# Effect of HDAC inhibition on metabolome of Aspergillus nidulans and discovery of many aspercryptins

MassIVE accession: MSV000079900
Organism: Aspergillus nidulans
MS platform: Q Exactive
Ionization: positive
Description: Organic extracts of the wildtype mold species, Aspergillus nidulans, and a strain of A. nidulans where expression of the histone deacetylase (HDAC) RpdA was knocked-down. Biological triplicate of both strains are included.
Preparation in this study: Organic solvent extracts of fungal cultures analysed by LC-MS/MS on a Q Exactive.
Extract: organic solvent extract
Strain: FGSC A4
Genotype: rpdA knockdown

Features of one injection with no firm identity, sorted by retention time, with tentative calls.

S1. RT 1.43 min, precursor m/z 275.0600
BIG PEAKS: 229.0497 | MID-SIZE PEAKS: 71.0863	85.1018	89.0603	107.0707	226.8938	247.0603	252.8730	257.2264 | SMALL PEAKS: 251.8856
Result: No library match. No confident formula. Small ions: 107.0707 C4H11O3+, 89.0603 C4H9O2+, 85.1018 C6H13+, 71.0863 C5H11+. Commonly read as 89.0603 (polyethylene glycol unit), though other structures fit.

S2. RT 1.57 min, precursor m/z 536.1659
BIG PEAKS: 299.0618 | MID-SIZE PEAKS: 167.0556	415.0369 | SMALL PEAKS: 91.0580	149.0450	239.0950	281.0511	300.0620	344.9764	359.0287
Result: Likely siloxane background ion.

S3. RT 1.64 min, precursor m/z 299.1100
BIG PEAKS: 299.1102 [precursor] | SMALL PEAKS: 57.0708 [C4H9+]	71.0863 [C5H11+]	85.1019 [C6H13+]	95.0861 [C7H11+]	97.1018 [C7H13+]	211.0578 [C8H12NaO5+ (loss of C4H8O2)]	257.2479	271.0788 [C10H16NaO7+ (loss of C2H4)]	281.0514
Result: Likely Triethyl citrate, CCOC(=O)CC(O)(CC(=O)OCC)C(=O)OCC or a close isomer (C12H20O7, [M+Na]+).
Structure candidates for C12H20O7 [M+Na]+, most likely first: Triethyl citrate, CCOC(=O)CC(O)(CC(=O)OCC)C(=O)OCC 29%; other 71%
